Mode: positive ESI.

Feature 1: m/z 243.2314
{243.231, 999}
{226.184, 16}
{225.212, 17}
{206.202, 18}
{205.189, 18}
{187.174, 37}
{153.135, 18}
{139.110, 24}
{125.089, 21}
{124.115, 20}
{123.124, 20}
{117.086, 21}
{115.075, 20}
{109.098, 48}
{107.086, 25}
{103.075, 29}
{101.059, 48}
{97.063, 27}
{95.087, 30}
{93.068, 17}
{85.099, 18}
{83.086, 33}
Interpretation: C15H31O2+; most likely C15H30O2 as [M+H]+. No structure assigned. Eluted at 436 s.

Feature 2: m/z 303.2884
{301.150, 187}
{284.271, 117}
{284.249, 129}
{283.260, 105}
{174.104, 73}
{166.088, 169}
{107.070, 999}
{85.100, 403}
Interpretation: C18H39O3+; most likely C18H38O3 as [M+H]+. No structure assigned. A better scan would help confirm this. Eluted at 449 s.
Peak assignments: 107.070: C4H11O3+
Ranked candidates for C18H38O3 [M+H]+: 2-(2-tetradecoxyethoxy)ethanol, CCCCCCCCCCCCCCOCCOCCO: 0.41; not listed: 0.59

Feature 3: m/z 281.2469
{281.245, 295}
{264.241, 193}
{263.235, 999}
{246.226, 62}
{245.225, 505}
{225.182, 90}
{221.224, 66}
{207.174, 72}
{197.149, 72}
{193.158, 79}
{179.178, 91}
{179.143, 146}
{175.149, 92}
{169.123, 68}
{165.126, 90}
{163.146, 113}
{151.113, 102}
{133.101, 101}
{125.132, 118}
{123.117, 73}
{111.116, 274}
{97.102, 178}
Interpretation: C18H33O2+; most likely C18H32O2 as [M+H]+. No structure assigned. Likely class: Fatty Acyls. Eluted at 451 s.
Peak assignments: 97.102: C7H13+; 111.116: C8H15+; 123.117: C9H15+; 125.132: C9H17+; 133.101: C10H13+; 151.113: C10H15O+; 165.126: C11H17O+; 169.123: C10H17O2+; 179.143: C12H19O+; 179.178: C13H23+; 193.158: C13H21O+ (C5H12O lost); 207.174: C14H23O+ (C4H10O lost); 245.225: C18H29+ (2 H2O lost); 263.235: C18H31O+ (H2O lost); 281.245: C18H33O2+ (precursor)

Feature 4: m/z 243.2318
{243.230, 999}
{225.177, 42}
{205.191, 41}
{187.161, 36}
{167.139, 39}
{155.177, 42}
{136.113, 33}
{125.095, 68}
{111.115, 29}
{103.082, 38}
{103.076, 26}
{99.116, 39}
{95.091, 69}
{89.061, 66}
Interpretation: C15H31O2+; most likely C15H30O2 as [M+H]+. No structure assigned. Eluted at 438 s.

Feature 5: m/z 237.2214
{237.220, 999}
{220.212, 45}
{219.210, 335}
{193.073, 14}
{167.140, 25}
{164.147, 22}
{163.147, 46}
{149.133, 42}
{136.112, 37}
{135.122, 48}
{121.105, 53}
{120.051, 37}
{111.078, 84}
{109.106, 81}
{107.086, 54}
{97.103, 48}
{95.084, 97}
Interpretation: C16H29O+; most likely C16H28O as [M+H]+. No structure assigned. A better scan would help confirm this. Eluted at 430 s.
Peak assignments: 95.084: C7H11+; 107.086: C8H11+; 149.133: C11H17+ (C5H12O lost); 163.147: C12H19+ (C4H10O lost); 219.210: C16H27+ (H2O lost); 237.220: C16H29O+ (precursor)

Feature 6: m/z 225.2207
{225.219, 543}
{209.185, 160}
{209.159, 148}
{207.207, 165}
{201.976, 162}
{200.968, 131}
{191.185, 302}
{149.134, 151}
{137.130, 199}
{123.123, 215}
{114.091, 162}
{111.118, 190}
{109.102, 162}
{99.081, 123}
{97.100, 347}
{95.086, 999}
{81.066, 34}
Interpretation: C15H29O+; most likely C15H28O as [M+H]+. No structure assigned. Eluted at 437 s.
Peak assignments: 95.086: C7H11+; 97.100: C7H13+; 99.081: C6H11O+; 109.102: C8H13+; 111.118: C8H15+; 225.219: C15H29O+ (precursor)
Ranked candidates for C15H28O [M+H]+: 2,3-dimethyl-1-(3-methylcyclohexyl)cyclohexan-1-ol, CC1CCCC(C2(O)CCCC(C)C2C)C1: 0.06; 2,3-dimethyl-1-(4-methylcyclohexyl)cyclohexan-1-ol, CC1CCC(C2(O)CCCC(C)C2C)CC1: 0.05; 3,4-dimethyl-1-(4-methylcyclohexyl)cyclohexan-1-ol, CC1CCC(C2(O)CCC(C)C(C)C2)CC1: 0.05; 1-cycloheptyl-2,3-dimethylcyclohexan-1-ol, CC1CCCC(O)(C2CCCCCC2)C1C: 0.05; Dihydroeudesmol, CC1CCCC2(C)CCC(C(C)(C)O)CC12: 0.03; not listed: 0.76

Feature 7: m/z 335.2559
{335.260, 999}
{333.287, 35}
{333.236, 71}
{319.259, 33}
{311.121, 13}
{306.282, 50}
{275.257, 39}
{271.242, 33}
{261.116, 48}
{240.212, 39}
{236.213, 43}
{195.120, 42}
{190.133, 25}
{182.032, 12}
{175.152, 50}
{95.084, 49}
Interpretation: Best ion formula, uncertain: C21H35O3+. A better scan would help confirm this. Eluted at 456 s.

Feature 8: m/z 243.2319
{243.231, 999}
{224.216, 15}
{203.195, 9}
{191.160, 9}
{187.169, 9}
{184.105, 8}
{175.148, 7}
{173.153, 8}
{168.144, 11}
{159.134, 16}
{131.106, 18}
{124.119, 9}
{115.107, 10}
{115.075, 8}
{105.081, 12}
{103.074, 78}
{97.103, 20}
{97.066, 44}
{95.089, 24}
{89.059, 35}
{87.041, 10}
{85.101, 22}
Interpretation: C15H31O2+; most likely C15H30O2 as [M+H]+. No structure assigned. Eluted at 439 s.

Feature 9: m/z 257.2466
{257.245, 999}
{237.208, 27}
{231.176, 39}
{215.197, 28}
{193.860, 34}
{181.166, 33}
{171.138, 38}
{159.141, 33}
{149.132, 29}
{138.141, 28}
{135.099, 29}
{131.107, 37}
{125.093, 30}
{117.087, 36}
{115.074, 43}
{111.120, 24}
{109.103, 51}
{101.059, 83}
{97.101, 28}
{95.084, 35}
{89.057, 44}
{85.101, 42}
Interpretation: C16H33O2+; most likely C16H32O2 as [M+H]+. No structure assigned. Eluted at 453 s.

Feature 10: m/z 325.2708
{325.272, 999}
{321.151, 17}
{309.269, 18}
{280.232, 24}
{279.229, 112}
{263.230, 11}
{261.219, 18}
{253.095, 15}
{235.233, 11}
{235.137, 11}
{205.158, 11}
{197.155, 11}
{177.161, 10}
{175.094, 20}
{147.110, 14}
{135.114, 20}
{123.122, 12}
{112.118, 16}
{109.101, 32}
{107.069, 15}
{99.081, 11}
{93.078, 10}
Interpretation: Best ion formula, uncertain: C20H37O3+. A better scan would help confirm this. Eluted at 448 s.
Peak assignments: 99.081: C6H11O+; 107.069: C4H11O3+; 109.101: C8H13+; 261.219: C18H29O+ (C2H8O2 lost); 279.229: C18H31O2+ (C2H6O lost); 325.272: C20H37O3+ (precursor)

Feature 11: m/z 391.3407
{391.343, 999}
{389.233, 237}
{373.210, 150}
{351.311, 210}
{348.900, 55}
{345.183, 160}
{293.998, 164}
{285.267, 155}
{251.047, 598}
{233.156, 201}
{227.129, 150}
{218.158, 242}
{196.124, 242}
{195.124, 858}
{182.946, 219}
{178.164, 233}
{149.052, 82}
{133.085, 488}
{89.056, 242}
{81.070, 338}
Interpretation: The ion is C22H47O5+. A better scan would help confirm this. Eluted at 448 s.

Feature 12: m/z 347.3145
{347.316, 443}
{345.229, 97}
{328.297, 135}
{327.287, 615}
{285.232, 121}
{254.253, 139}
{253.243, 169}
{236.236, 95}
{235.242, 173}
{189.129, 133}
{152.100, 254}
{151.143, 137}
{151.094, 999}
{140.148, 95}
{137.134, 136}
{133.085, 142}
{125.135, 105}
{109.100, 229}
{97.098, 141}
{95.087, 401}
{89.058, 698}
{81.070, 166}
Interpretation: The ion is C20H43O4+. A better scan would help confirm this. Eluted at 447 s.

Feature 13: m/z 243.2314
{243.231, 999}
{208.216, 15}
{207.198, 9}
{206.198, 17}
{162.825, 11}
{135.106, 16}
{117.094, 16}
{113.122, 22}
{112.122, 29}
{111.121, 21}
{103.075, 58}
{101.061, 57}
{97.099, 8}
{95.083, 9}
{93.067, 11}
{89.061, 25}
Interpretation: A weak lead: FA 15:0, C15H30O2, [M+H]+. Eluted at 437 s.

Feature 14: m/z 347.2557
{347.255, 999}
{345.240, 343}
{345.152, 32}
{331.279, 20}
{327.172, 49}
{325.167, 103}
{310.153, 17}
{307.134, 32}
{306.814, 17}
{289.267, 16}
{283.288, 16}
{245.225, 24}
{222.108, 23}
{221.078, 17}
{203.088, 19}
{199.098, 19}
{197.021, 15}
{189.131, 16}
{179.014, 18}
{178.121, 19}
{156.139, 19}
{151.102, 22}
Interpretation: The ion is C20H36NaO3+. Another ion of the same compound would help confirm this. Eluted at 431 s.

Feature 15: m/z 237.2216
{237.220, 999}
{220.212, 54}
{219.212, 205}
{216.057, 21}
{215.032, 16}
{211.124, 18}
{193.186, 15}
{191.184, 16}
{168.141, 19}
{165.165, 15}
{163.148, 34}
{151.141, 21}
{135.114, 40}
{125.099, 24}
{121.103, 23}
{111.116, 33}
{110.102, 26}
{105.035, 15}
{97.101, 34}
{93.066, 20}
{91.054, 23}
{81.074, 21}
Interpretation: C16H29O+; most likely C16H28O as [M+H]+. No structure assigned. Eluted at 431 s.
Peak assignments: 91.054: C7H7+; 97.101: C7H13+; 111.116: C8H15+; 163.148: C12H19+ (C4H10O lost); 219.212: C16H27+ (H2O lost); 237.220: C16H29O+ (precursor)

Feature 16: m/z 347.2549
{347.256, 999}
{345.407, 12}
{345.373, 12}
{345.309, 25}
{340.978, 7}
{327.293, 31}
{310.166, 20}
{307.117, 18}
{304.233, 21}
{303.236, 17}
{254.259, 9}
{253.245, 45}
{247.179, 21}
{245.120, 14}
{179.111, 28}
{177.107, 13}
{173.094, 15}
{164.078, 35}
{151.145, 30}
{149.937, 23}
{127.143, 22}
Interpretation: Best ion formula, uncertain: C20H36NaO3+. Another ion of the same compound would help confirm this. Eluted at 454 s.

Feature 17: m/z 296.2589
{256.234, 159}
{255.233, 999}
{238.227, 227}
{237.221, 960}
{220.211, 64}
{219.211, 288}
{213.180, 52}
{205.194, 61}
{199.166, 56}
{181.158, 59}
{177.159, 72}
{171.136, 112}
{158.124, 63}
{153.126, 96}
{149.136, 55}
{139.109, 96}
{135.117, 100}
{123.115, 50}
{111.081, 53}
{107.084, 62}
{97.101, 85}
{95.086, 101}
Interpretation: Best ion formula, uncertain: C18H34NO2+. A better scan would help confirm this. Eluted at 431 s.
Peak assignments: 95.086: C7H11+; 97.101: C7H13+; 111.081: C7H11O+; 135.117: C10H15+; 153.126: C10H17O+; 171.136: C10H19O2+; 181.158: C12H21O+; 205.194: C15H25+ (C3H9NO2 lost); 219.211: C16H27+ (C2H7NO2 lost); 237.221: C16H29O+ (C2H5NO lost); 255.233: C16H31O2+ (C2H3N lost)

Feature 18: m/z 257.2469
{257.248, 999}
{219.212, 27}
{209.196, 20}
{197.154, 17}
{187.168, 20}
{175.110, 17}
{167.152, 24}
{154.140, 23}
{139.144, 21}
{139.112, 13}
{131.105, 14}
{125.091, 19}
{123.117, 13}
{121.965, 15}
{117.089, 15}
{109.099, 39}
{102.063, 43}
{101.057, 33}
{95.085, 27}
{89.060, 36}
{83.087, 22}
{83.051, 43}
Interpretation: C16H33O2+; most likely C16H32O2 as [M+H]+. No structure assigned. Eluted at 455 s.

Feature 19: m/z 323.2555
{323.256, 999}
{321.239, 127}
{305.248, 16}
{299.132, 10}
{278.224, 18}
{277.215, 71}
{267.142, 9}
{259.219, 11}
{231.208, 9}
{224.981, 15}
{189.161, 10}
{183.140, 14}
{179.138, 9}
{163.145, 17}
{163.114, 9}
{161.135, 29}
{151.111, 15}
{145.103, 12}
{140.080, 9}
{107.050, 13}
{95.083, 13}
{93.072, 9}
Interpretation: The ion is C20H35O3+. A better scan would help confirm this. Eluted at 432 s.

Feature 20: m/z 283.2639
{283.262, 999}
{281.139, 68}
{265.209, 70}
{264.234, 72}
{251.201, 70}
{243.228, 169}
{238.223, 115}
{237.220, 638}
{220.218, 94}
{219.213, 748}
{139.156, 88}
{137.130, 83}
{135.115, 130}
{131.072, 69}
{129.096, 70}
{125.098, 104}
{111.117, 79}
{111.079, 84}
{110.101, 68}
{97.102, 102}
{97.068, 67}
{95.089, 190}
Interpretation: The ion is C18H35O2+. A better scan would help confirm this. Eluted at 430 s.

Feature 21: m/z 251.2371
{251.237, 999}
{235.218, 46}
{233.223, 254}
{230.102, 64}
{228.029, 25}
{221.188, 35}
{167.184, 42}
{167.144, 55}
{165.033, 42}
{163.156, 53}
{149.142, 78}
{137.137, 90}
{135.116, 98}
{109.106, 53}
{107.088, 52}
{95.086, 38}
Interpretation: The ion is C17H31O+. Eluted at 450 s.

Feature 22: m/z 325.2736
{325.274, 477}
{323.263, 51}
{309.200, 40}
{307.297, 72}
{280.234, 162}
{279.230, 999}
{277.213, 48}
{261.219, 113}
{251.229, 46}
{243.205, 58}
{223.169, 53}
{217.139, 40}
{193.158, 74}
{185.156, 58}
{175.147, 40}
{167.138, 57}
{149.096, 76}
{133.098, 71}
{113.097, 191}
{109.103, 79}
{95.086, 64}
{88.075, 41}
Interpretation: C20H37O3+; most likely C20H36O3 as [M+H]+. No structure assigned. Eluted at 453 s.
Peak assignments: 95.086: C7H11+; 113.097: C7H13O+; 149.096: C10H13O+; 193.158: C13H21O+; 223.169: C14H23O2+; 261.219: C18H29O+ (C2H8O2 lost); 279.230: C18H31O2+ (C2H6O lost); 325.274: C20H37O3+ (precursor)

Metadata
Sample origin: Homo sapiens
Instrument: maXis
Preparation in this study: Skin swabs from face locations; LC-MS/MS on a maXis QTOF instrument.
This injection: material: facial skin swab; time: day 14, 84 hours after use; treatment: Colgate facial cleanser
Study: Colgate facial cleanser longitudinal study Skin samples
